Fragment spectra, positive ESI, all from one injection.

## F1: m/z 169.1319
80.0489(2) (C5H6N+)
82.0645(2) (C5H8N+)
84.0438(1) (C4H6NO+)
84.0801(2) (C5H10N+)
86.0593(1) (C4H8NO+)
86.0957(1) (C5H12N+)
94.0279(13)
96.0434(1) (C5H6NO+)
96.0799(2) (C6H10N+)
98.0227(1)
98.0591(2) (C5H8NO+)
98.0955(1) (C6H12N+)
99.0543(1) (C4H7N2O+)
99.0908(2) (C5H11N2+)
100.0747(1) (C5H10NO+)
109.0750(1) (C6H9N2+)
110.0590(3) (C6H8NO+)
112.0746(3) (C6H10NO+)
113.0699(1) (C5H9N2O+)
123.0541(2)
123.0904(2) (C7H11N2+)
124.0745(6) (C7H10NO+)
124.1109(2) (C8H14N+)
126.0538(3)
127.0854(7) (C6H11N2O+)
137.0698(1)
137.1059(1) (C8H13N2+)
138.0536(1)
141.1008(4) (C7H13N2O+)
141.1371(1) (C8H17N2+)
151.0850(5)
151.1215(3) (C9H15N2+)
152.0692(5)
152.1056(4) (C9H14NO+)
169.1319(100) (C9H17N2O+ precursor)
ID: Ion C9H17N2O+, likely [M+H]+ of C9H16N2O; structure open. Estimated probability 0.84. Retention 0.7 min.

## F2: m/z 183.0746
84.0801(3)
90.9468(3)
94.0279(100) (C5H4NO+)
113.9626(14)
124.0745(4) (C7H10NO+)
127.0854(4)
131.9730(7)
137.0695(6) (C7H9N2O+)
138.0536(5) (C7H8NO2+)
138.0900(5)
141.1008(6)
141.9572(4)
155.0800(10) (C7H11N2O2+)
159.9677(5)
165.1007(5)
166.0846(4)
166.1212(5)
183.0745(3) (C8H11N2O3+ precursor)
ID: Ion C8H11N2O3+, likely [M+H]+ of C8H10N2O3; structure open. Likely class: Carboxylic acids and derivatives. Estimated probability 0.90. Retention 1.2 min.
Structure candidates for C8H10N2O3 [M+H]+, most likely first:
- 0.14 2-(1H-pyrrole-2-carbonylamino)propanoic acid, CC(NC(=O)c1ccc[nH]1)C(=O)O
- 0.86 not listed

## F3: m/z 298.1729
84.0801(35) (C5H10N+)
86.0594(4)
86.0957(57) (C5H12N+)
96.0436(3)
98.0955(49) (C6H12N+)
100.0748(7) (C5H10NO+)
127.0853(5) (C6H11N2O+)
129.1009(6) (C6H13N2O+)
154.0848(4) (C8H12NO2+)
167.0801(4) (C8H11N2O2+)
167.1528(100) (C10H19N2+)
195.1473(68) (C11H19N2O+)
201.1214(26) (C9H17N2O3+)
211.1421(4) (C11H19N2O2+)
223.1422(57) (C12H19N2O2+)
280.1645(3)
298.1737(82) (C14H24N3O4+ precursor)
ID: Best ion formula, uncertain: C14H24N3O4+. Estimated probability 0.51. Retention 1.4 min.

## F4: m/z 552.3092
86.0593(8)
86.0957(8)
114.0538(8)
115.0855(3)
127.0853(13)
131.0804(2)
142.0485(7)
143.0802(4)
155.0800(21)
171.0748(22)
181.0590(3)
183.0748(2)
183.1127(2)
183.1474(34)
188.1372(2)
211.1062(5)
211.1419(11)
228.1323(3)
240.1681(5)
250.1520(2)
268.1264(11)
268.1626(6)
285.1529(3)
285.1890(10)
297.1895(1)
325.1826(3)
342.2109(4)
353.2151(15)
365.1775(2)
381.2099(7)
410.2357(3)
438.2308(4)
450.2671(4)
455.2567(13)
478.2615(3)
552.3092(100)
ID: Formula candidates: C22H43FN7O8+, score 0.57. If right, neutral C22H42FN7O8, [M+H]+. Under C22H43FN7O8+: assigned ions: 478.2615 C20H37FN5O7+, 450.2671 C19H37FN5O6+, 381.2099 C15H30FN4O6+, 325.1826 C14H29O8+, 285.1890 C13H25N4O3+, 285.1529 C12H21N4O4+, 268.1626 C13H22N3O3+, 268.1264 C12H18N3O4+, 250.1520 C13H20N3O2+, 240.1681 C12H22N3O2+, 211.1419 C11H19N2O2+, 188.1372 C8H18N3O2+, 183.1474 C10H19N2O+, 183.1127 C6H16FN2O3+, 181.0590 C8H9N2O3+, 171.0748 C7H11N2O3+, 155.0800 C7H11N2O2+, 143.0802 C6H11N2O2+, 142.0485 C6H8NO3+, 131.0804 C5H11N2O2+, 127.0853 C6H11N2O+, 115.0855 C5H11N2O+, 114.0538 C5H8NO2+, 86.0957 C5H12N+, 86.0593 C4H8NO+. Retention 1.4 min.

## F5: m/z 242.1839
84.0437(12) (C4H6NO+)
86.0957(41) (C5H12N+)
98.0591(4) (C5H8NO+)
115.0855(8) (C5H11N2O+)
126.0538(4)
129.0645(4) (C5H9N2O2+)
129.1010(100) (C6H13N2O+)
141.0645(4)
197.1265(38) (C10H17N2O2+)
197.1630(4) (C11H21N2O+)
224.1375(4)
225.1206(5)
242.1841(7) (C12H24N3O2+ precursor)
ID: Ion formula C12H24N3O2+; adduct and structure open. Likely class: Carboxylic acids and derivatives. A better scan would help confirm this. Estimated probability 0.96. Retention 1.4 min.
Structure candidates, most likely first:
- 0.08 isoleucyl-lysine, CCC(C)C(N)C(=O)NC(CCCCN)C(=O)O as [M+H-H2O]+
- 0.07 3-(4-aminobutyl)-6-(2-methylpropyl)piperazine-2,5-dione, CC(C)CC1NC(=O)C(CCCCN)NC1=O as [M+H]+
- 0.85 not listed

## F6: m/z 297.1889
84.0802(5) (C5H10N+)
86.0594(3)
86.0957(14) (C5H12N+)
100.0747(4)
101.0701(5) (C4H9N2O+)
115.0857(5) (C5H11N2O+)
127.0854(23) (C6H11N2O+)
129.0646(7) (C5H9N2O2+)
129.1010(5) (C6H13N2O+)
143.1166(12) (C7H15N2O+)
155.0800(16) (C7H11N2O2+)
169.1320(100) (C9H17N2O+)
212.1011(3)
226.1168(9) (C10H16N3O3+)
226.1523(6) (C11H20N3O2+)
297.1929(4) (C14H25N4O3+ precursor)
ID: Best ion formula, uncertain: C14H25N4O3+. Likely class: Carboxylic acids and derivatives. Estimated probability 0.61. Retention 1.6 min.

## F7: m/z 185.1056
81.0693(1) (C6H9+)
84.0800(1)
84.9591(2)
86.0593(1)
86.0956(1)
91.0534(3) (C7H7+)
93.0690(1) (C7H9+)
97.0639(2)
107.0594(14) (C6H7N2+)
107.0845(1) (C8H11+)
109.0639(1)
112.1111(1)
114.0539(1)
115.0854(1)
115.1219(1)
121.0997(1)
125.0946(1)
137.0696(1)
139.0739(1)
139.0944(1)
139.1105(1)
140.1055(2)
149.0946(1)
157.1320(1)
167.1047(2)
167.1170(1)
168.0459(1)
168.0788(1) (C12H10N+)
168.1007(1)
168.1367(1)
170.0819(2) (C11H10N2+•)
185.1056(100) (C12H13N2+ precursor)
ID: Ion C12H13N2+, likely [M+H]+ of C12H12N2; structure open. Estimated probability 0.90. Retention 1.9 min.

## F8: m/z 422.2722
84.0801(5) (C5H10N+)
86.0593(7) (C4H8NO+)
86.0957(13) (C5H12N+)
110.0705(4)
115.0855(12) (C5H11N2O+)
120.0796(10) (C8H10N+)
127.0853(39) (C6H11N2O+)
129.1007(5) (C6H13N2O+)
155.0800(46) (C7H11N2O2+)
165.1010(4)
167.0799(6) (C8H11N2O2+)
167.1168(4)
169.1319(100) (C9H17N2O+)
193.0948(5) (C10H13N2O2+)
197.1265(18) (C10H17N2O2+)
209.1263(7) (C11H17N2O2+)
212.1373(13) (C10H18N3O2+)
226.1529(45) (C11H20N3O2+)
254.1477(13) (C12H20N3O3+)
335.2044(11) (C17H27N4O3+)
351.2004(4)
422.2767(26) (C21H36N5O4+ precursor)
ID: Best ion formula, uncertain: C21H36N5O4+. Estimated probability 0.66. Retention 2.1 min.

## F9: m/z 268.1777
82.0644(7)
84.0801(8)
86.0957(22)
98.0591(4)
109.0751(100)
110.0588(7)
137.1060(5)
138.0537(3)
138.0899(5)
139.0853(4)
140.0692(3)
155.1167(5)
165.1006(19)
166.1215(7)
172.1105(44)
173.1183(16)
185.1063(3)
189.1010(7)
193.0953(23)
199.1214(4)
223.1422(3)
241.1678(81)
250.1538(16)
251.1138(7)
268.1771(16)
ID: Formula candidates: C17H22N3+, score 0.18. Precursor loses HCN to 241.1678. By mass alone: 172.1105 C12H14N+, 137.1060 C8H13N2+, 109.0751 C6H9N2+, 86.0957 C5H12N+, 84.0801 C5H10N+, 82.0644 C5H8N+. Commonly read as 86.0957 (leucine or isoleucine immonium), though other structures fit. Retention 2.3 min.

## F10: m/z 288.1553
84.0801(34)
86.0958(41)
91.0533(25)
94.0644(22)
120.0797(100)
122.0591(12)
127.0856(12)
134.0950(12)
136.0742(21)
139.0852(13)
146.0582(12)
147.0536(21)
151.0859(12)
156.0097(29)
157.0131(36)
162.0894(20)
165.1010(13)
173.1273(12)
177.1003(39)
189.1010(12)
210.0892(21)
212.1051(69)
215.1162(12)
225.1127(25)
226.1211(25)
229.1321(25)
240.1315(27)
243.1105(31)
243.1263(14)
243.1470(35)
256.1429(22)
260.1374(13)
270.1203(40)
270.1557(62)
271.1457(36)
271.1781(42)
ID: By mass alone: 173.1273 C8H17N2O2+, 165.1010 C9H13N2O+, 162.0894 C10H12NO+, 139.0852 C7H11N2O+, 136.0742 C8H10NO+, 134.0950 C9H12N+, 127.0856 C6H11N2O+, 122.0591 C7H8NO+, 120.0797 C8H10N+, 94.0644 C6H8N+, 91.0533 C7H7+, 86.0958 C5H12N+, 84.0801 C5H10N+. Commonly read as 136.0742 (tyrosine immonium), 120.0797 (phenylalanine immonium), 91.0533 (benzyl or tropylium), though other structures fit. Retention 2.5 min.

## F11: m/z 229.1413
97.0639(17) (C6H9O+)
115.0743(100) (C6H11O2+)
151.0377(4)
ID: Best ion formula, uncertain: C12H21O4+. Estimated probability 0.84. Retention 2.7 min.

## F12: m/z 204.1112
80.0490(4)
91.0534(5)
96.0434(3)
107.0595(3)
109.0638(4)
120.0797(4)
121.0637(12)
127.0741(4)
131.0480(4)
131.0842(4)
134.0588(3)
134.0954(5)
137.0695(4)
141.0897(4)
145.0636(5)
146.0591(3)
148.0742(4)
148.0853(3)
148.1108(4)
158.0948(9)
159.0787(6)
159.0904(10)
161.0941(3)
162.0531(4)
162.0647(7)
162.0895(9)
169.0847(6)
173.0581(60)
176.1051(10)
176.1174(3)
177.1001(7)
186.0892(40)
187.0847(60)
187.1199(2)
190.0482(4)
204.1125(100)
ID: Ion C11H14N3O+, likely [M+H]+ of C11H13N3O; structure open. Retention 2.7 min.

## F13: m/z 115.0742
87.0432(62) (C4H7O2+)
87.0547(16)
88.0387(18)
97.0391(11)
97.0641(75) (C6H9O+)
97.0749(10)
98.0593(82)
115.0748(100) (C6H11O2+ precursor)
ID: Ion formula C6H11O2+; adduct and structure open. May be an in-source fragment. Estimated probability 0.95. Retention 2.7 min.

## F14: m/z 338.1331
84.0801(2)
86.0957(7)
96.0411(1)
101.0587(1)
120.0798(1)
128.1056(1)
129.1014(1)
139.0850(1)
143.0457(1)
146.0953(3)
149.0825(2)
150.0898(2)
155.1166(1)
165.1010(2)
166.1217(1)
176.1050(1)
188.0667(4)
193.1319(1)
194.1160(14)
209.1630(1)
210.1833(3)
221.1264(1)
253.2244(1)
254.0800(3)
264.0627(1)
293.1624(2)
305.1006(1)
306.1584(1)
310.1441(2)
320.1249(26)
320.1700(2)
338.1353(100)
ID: By mass alone: 165.1010 C9H13N2O+, 150.0898 C9H12NO+, 146.0953 C10H12N+, 86.0957 C5H12N+, 84.0801 C5H10N+. Commonly read as 86.0957 (leucine or isoleucine immonium), though other structures fit. Retention 3.0 min.

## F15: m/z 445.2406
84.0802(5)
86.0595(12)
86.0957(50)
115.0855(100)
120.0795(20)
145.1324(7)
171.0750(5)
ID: Formula candidates: C23H33N4O5+, score 0.46. By mass alone: 171.0750 C7H11N2O3+, 145.1324 C7H17N2O+, 120.0795 C8H10N+, 115.0855 C5H11N2O+, 86.0957 C5H12N+, 86.0595 C4H8NO+, 84.0802 C5H10N+. Commonly read as 120.0795 (phenylalanine immonium), 86.0957 (leucine or isoleucine immonium), though other structures fit. Retention 3.2 min.

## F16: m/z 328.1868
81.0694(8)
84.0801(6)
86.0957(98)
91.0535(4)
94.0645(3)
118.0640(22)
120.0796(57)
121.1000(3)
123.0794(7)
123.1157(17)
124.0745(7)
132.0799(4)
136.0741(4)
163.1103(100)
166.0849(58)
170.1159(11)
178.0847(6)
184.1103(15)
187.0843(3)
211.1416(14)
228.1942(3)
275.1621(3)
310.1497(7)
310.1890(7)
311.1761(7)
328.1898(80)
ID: Formula candidates: C20H26NO3+, score 0.43. By mass alone: 170.1159 C9H16NO2+, 166.0849 C9H12NO2+, 163.1103 C11H15O+, 124.0745 C7H10NO+, 123.1157 C9H15+, 123.0794 C8H11O+, 120.0796 C8H10N+, 118.0640 C8H8N+, 86.0957 C5H12N+, 84.0801 C5H10N+, 81.0694 C6H9+. Commonly read as 120.0796 (phenylalanine immonium), 86.0957 (leucine or isoleucine immonium), though other structures fit. Retention 3.3 min.

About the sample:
Sample origin: Homo sapiens
Acquired on: Q Exactive
This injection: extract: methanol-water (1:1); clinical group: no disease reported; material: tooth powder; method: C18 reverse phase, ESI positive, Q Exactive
Dataset: phase2 1000 teeth
